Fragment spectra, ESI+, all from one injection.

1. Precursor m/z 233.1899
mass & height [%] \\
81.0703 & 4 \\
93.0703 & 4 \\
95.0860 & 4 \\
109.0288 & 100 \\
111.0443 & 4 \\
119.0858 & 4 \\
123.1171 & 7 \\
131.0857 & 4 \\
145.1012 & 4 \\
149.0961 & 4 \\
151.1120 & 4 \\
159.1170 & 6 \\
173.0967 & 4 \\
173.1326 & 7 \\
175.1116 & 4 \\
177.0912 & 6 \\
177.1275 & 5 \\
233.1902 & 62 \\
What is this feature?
The ion is C16H25O+. RT 10.5 min.

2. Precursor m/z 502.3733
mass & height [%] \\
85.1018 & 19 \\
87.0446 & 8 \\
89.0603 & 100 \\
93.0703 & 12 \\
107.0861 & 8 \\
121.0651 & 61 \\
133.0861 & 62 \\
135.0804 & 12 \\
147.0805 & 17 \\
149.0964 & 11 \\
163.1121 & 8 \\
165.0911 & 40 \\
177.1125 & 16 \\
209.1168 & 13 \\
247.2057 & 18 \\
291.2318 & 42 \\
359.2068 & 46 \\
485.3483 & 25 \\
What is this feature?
Tentatively CCCCCCCCCc1ccc(OCCOCCOCCOCCOCCOCCO)cc1 or a related isomer (C27H48O7, [M+NH4]+). Class: Benzene and substituted derivatives. Confidence 0.51. RT 10.7 min.
Candidates for C27H48O7 [M+NH4]+, with the chance of each: CCCCCCC(C)(C)c1ccc(OCCOCCOCCOCCOCCOCCO)cc1 (0.21); CCCCCCCCCc1ccc(OCCOCCOCCOCCOCCOCCO)cc1 (0.14); none of these (0.65)
Assigned peaks: m/z 85.1018 C6H13+; m/z 87.0446 C4H7O2+; m/z 93.0703 C7H9+; m/z 107.0861 C8H11+; m/z 121.0651 C8H9O+; m/z 135.0804 C9H11O+; m/z 147.0805 C10H11O+; m/z 149.0964 C10H13O+; m/z 163.1121 C11H15O+; m/z 165.0911 C10H13O2+; m/z 247.2057 C17H27O+; m/z 359.2068 C18H31O7+; m/z 485.3483 C27H49O7+ (loss of NH3)

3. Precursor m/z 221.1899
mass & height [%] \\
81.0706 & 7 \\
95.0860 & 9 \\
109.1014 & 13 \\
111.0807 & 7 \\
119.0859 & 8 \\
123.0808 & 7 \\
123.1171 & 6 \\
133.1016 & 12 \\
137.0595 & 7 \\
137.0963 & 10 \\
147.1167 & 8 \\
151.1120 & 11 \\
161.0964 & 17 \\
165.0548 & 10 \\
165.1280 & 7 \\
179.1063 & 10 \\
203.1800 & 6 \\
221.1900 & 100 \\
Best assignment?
Likely formula C15H24O ([M+H]+, ion C15H25O+). Confidence 0.71. RT 10.7 min.
Candidates for C15H24O [M+H]+, with the chance of each: b-Caryophyllene oxide, C=C1CCC2OC2(C)CCC2C1CC2(C)C (0.16); 2,6,6,9-tetramethyltricyclo[5.4.0.02,8]undec-9-en-10-ol, CC1=C(O)CC2C3C1C2(C)CCCC3(C)C (0.03); none of these (0.81)
Assigned peaks: m/z 81.0706 C6H9+; m/z 95.0860 C7H11+; m/z 109.1014 C8H13+; m/z 111.0807 C7H11O+; m/z 119.0859 C9H11+; m/z 123.0808 C8H11O+ (loss of C7H14); m/z 123.1171 C9H15+ (loss of C6H10O); m/z 137.0963 C9H13O+ (loss of C6H12); m/z 147.1167 C11H15+ (loss of C4H10O); m/z 151.1120 C10H15O+ (loss of C5H10); m/z 165.1280 C11H17O+ (loss of C4H8); m/z 203.1800 C15H23+ (loss of H2O); m/z 221.1900 C15H25O+ (precursor)

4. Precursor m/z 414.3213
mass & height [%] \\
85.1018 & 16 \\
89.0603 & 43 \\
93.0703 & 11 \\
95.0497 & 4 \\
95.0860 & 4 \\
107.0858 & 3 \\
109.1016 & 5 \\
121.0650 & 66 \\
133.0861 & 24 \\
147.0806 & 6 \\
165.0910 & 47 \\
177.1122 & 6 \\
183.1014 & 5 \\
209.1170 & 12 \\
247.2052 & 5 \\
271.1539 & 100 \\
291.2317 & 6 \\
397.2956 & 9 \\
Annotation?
Likely formula C23H40O5 ([M+NH4]+, ion C23H44NO5+). Confidence 0.99. RT 10.7 min.
Candidates for C23H40O5 [M+NH4]+, with the chance of each: CCCCCCC(C)(C)c1ccc(OCCOCCOCCOCCO)cc1 (0.30); none of these (0.70)
Assigned peaks: m/z 85.1018 C6H13+; m/z 93.0703 C7H9+; m/z 95.0497 C6H7O+; m/z 95.0860 C7H11+; m/z 109.1016 C8H13+; m/z 121.0650 C8H9O+; m/z 147.0806 C10H11O+; m/z 165.0910 C10H13O2+; m/z 183.1014 C10H15O3+; m/z 209.1170 C12H17O3+; m/z 271.1539 C14H23O5+; m/z 397.2956 C23H41O5+ (loss of NH3)

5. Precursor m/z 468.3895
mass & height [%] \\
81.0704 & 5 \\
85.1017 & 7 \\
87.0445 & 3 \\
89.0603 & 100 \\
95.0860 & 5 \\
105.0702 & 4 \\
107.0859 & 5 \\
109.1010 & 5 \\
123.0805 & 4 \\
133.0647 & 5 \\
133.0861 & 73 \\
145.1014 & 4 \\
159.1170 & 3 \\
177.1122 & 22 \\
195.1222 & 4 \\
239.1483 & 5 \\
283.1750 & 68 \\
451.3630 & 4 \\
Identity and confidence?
Likely formula C24H50O7 ([M+NH4]+, ion C24H54NO7+). Class: Organooxygen compounds. Confidence 0.82. RT 10.6 min.
Candidates for C24H50O7 [M+NH4]+, with the chance of each: Hexaethylene glycol monododecyl ether, CCCCCCCCCCCCOCCOCCOCCOCCOCCOCCO (0.38); CCCCCCCCCCC(C)OCCOCCOCCOCCOCCOCCO (in silico) (0.05); none of these (0.57)
Assigned peaks: m/z 81.0704 C6H9+; m/z 85.1017 C6H13+; m/z 95.0860 C7H11+; m/z 105.0702 C8H9+; m/z 107.0859 C8H11+; m/z 109.1010 C8H13+; m/z 133.0647 C9H9O+; m/z 283.1750 C12H27O7+; m/z 451.3630 C24H51O7+ (loss of NH3)

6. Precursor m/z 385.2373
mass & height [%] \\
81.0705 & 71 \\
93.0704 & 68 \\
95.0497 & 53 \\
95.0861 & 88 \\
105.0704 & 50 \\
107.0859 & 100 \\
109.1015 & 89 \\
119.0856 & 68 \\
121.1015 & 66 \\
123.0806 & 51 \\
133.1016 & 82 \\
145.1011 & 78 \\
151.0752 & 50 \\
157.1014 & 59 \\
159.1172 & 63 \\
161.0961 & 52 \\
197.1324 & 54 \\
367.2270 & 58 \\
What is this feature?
The ion is C24H33O4+. A better scan would help confirm this. Confidence 0.98. RT 10.5 min.
Assigned peaks: m/z 81.0705 C6H9+; m/z 93.0704 C7H9+; m/z 95.0497 C6H7O+; m/z 95.0861 C7H11+; m/z 105.0704 C8H9+; m/z 107.0859 C8H11+; m/z 109.1015 C8H13+; m/z 119.0856 C9H11+; m/z 123.0806 C8H11O+; m/z 151.0752 C9H11O2+; m/z 159.1172 C12H15+; m/z 197.1324 C15H17+; m/z 367.2270 C24H31O3+ (loss of H2O)

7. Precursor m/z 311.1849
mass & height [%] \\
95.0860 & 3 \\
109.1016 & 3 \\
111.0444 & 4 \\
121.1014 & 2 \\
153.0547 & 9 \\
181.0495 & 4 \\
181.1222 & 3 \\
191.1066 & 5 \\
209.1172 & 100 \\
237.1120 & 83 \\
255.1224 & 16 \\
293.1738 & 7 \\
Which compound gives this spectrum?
Likely formula C17H26O5 ([M+H]+, ion C17H27O5+). Confidence 0.87. RT 10.7 min.
Assigned peaks: m/z 111.0444 C6H7O2+; m/z 153.0547 C8H9O3+; m/z 191.1066 C12H15O2+; m/z 209.1172 C12H17O3+; m/z 237.1120 C13H17O4+ (loss of C4H10O)

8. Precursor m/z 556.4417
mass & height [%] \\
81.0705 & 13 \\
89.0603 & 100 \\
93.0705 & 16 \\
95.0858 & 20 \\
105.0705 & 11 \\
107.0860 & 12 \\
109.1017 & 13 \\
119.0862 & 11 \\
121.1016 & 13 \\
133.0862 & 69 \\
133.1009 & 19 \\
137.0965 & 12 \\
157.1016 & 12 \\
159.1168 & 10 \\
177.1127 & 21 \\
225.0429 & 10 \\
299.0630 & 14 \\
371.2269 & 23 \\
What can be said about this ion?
Likely formula C28H58O9 ([M+NH4]+, ion C28H62NO9+). Confidence 0.90. RT 10.6 min.
Candidates for C28H58O9 [M+NH4]+, with the chance of each: Octaethylene glycol monododecyl ether, CCCCCCCCCCCCOCCOCCOCCOCCOCCOCCOCCOCCO (0.50); none of these (0.50)
Assigned peaks: m/z 81.0705 C6H9+; m/z 89.0603 C4H9O2+; m/z 93.0705 C7H9+; m/z 95.0858 C7H11+; m/z 105.0705 C8H9+; m/z 107.0860 C8H11+; m/z 109.1017 C8H13+; m/z 119.0862 C9H11+; m/z 137.0965 C9H13O+; m/z 159.1168 C12H15+; m/z 177.1127 C8H17O4+

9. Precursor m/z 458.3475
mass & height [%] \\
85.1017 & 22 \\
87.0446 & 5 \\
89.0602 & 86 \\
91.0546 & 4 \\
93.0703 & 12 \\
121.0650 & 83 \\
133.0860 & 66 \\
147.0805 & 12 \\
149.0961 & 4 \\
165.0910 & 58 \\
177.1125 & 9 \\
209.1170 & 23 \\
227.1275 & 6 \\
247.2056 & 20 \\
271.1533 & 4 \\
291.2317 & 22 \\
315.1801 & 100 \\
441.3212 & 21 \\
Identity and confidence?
The ion is C25H48NO6+. Class: Benzene and substituted derivatives. Confidence 1.00. RT 10.7 min.
Assigned peaks: m/z 85.1017 C6H13+; m/z 87.0446 C4H7O2+; m/z 93.0703 C7H9+; m/z 121.0650 C8H9O+; m/z 147.0805 C10H11O+; m/z 165.0910 C10H13O2+; m/z 209.1170 C12H17O3+; m/z 227.1275 C12H19O4+; m/z 247.2056 C17H27O+; m/z 441.3212 C25H45O6+ (loss of NH3)

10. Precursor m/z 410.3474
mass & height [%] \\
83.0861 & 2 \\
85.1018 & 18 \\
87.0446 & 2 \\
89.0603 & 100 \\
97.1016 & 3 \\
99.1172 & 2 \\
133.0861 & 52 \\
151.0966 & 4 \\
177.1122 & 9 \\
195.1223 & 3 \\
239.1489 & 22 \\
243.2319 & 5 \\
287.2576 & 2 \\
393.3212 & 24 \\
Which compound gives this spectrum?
Tentatively 2-[2-[2-[2-(2-undecoxyethoxy)ethoxy]ethoxy]ethoxy]ethanol, CCCCCCCCCCCOCCOCCOCCOCCOCCO or a related isomer (C21H44O6, [M+NH4]+). Class: Organooxygen compounds. Confidence 0.66. RT 10.6 min.
Candidates for C21H44O6 [M+NH4]+, with the chance of each: 2-[2-[2-[2-(2-undecoxyethoxy)ethoxy]ethoxy]ethoxy]ethanol, CCCCCCCCCCCOCCOCCOCCOCCOCCO (0.66); CC(C)CCCCCCCCOCCOCCOCCOCCOCCO (0.05); none of these (0.29)
Assigned peaks: m/z 85.1018 C6H13+; m/z 151.0966 C6H15O4+; m/z 239.1489 C10H23O6+; m/z 393.3212 C21H45O6+ (loss of NH3)

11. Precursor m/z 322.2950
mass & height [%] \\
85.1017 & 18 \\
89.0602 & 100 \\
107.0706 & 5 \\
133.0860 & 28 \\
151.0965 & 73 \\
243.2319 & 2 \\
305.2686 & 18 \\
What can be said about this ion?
Tentatively 2-[2-(2-undecoxyethoxy)ethoxy]ethanol, CCCCCCCCCCCOCCOCCOCCO or a related isomer (C17H36O4, [M+NH4]+). Confidence 0.69. RT 10.6 min.
Candidates for C17H36O4 [M+NH4]+, with the chance of each: 2-[2-(2-undecoxyethoxy)ethoxy]ethanol, CCCCCCCCCCCOCCOCCOCCO (0.69); 2-[2-[2-(9-methyldecoxy)ethoxy]ethoxy]ethanol, CC(C)CCCCCCCCOCCOCCOCCO (0.07); none of these (0.24)
Assigned peaks: m/z 85.1017 C6H13+; m/z 107.0706 C4H11O3+; m/z 151.0965 C6H15O4+; m/z 305.2686 C17H37O4+ (loss of NH3)

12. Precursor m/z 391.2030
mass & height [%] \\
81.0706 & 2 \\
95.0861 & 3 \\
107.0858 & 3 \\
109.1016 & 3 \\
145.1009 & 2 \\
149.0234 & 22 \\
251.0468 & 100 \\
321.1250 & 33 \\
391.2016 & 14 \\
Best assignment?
Likely formula C22H31O4P ([M+H]+, ion C22H32O4P+). Class: Organic phosphoric acids and derivatives. Confidence 0.98. RT 10.5 min.
Candidates for C22H31O4P [M+H]+, with the chance of each: bis[4-(2-methylbutan-2-yl)phenyl] hydrogen phosphate, CCC(C)(C)c1ccc(OP(=O)(O)Oc2ccc(C(C)(C)CC)cc2)cc1 (0.11); none of these (0.89)
Assigned peaks: m/z 251.0468 C12H12O4P+; m/z 321.1250 C17H22O4P+ (loss of C5H10); m/z 391.2016 C22H32O4P+ (precursor)

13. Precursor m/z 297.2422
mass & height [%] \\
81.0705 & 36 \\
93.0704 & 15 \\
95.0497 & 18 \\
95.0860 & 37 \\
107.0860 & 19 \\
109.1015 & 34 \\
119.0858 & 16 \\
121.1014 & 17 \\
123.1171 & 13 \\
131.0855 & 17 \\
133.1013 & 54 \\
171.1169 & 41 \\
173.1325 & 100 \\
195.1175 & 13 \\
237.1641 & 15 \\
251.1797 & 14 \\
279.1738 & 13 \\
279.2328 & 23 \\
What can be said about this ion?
The ion is C18H33O3+. Confidence 1.00. RT 10.5 min.
Assigned peaks: m/z 81.0705 C6H9+; m/z 93.0704 C7H9+; m/z 95.0497 C6H7O+; m/z 95.0860 C7H11+; m/z 107.0860 C8H11+; m/z 109.1015 C8H13+; m/z 119.0858 C9H11+; m/z 123.1171 C9H15+; m/z 131.0855 C10H11+; m/z 279.2328 C18H31O2+ (loss of H2O)

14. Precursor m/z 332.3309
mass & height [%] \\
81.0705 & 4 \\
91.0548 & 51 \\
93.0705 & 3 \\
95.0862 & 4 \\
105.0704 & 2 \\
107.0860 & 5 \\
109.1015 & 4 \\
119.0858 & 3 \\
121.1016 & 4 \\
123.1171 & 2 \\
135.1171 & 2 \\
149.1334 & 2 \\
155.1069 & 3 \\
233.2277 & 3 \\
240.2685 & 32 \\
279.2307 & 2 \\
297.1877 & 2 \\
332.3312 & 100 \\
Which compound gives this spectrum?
Likely Benzyl-dimethyl-tetradecylammonium, CCCCCCCCCCCCCC[N+](C)(C)Cc1ccccc1 or a close isomer (C23H42N, [M]+). Class: Benzene and substituted derivatives. Confidence 0.89. RT 10.5 min.
Candidates for C23H42N [M]+, with the chance of each: Benzyl-dimethyl-tetradecylammonium, CCCCCCCCCCCCCC[N+](C)(C)Cc1ccccc1 (0.89); none of these (0.11)
Assigned peaks: m/z 81.0705 C6H9+; m/z 91.0548 C7H7+; m/z 93.0705 C7H9+; m/z 95.0862 C7H11+; m/z 107.0860 C8H11+; m/z 109.1015 C8H13+; m/z 119.0858 C9H11+; m/z 123.1171 C9H15+; m/z 233.2277 C17H29+ (loss of C6H13N); m/z 240.2685 C16H34N+ (loss of C7H8); m/z 332.3312 C23H42N+ (precursor)

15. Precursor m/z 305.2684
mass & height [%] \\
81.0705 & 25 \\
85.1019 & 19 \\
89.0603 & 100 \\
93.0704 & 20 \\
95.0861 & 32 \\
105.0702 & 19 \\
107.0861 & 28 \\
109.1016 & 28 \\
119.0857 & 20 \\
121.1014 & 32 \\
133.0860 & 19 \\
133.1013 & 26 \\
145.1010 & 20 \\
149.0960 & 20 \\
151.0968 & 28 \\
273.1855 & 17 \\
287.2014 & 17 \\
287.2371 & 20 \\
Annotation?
Tentatively 2-[2-(2-undecoxyethoxy)ethoxy]ethanol, CCCCCCCCCCCOCCOCCOCCO or a related isomer (C17H36O4, [M+H]+). Class: Organooxygen compounds. Confidence 0.55. RT 10.7 min.
Candidates for C17H36O4 [M+H]+, with the chance of each: 2-[2-(2-undecoxyethoxy)ethoxy]ethanol, CCCCCCCCCCCOCCOCCOCCO (0.55); none of these (0.45)
Assigned peaks: m/z 81.0705 C6H9+; m/z 85.1019 C6H13+; m/z 93.0704 C7H9+; m/z 95.0861 C7H11+; m/z 105.0702 C8H9+; m/z 107.0861 C8H11+; m/z 109.1016 C8H13+; m/z 119.0857 C9H11+; m/z 151.0968 C6H15O4+

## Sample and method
Source given for the study: environmental samples
Mass spectrometer: Q Exactive
Preparation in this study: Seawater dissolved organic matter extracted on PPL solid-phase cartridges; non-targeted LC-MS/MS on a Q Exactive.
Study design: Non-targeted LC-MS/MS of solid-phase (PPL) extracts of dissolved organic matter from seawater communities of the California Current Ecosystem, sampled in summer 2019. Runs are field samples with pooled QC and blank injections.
Extract: PPL solid-phase extraction
Material: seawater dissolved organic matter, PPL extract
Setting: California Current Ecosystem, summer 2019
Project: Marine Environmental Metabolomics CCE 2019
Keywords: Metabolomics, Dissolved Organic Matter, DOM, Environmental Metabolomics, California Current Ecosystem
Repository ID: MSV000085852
